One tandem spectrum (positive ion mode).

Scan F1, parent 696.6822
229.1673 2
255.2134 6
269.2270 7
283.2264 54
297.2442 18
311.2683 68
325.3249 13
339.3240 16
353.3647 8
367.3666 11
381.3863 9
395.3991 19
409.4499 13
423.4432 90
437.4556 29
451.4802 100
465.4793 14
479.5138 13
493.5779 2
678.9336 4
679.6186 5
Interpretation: Tentative composition C44H90NO4+. A better scan would help confirm this. Elutes at 4263 s.

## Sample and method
Organism: Homo sapiens
MS platform: LTQ Orbitrap Velos
Run details: material: Calu-3 2B4 cells; treatment: MERS-CoV delta35 mutant infection; time: 3 hours; method: lipidomics, positive mode
Dataset: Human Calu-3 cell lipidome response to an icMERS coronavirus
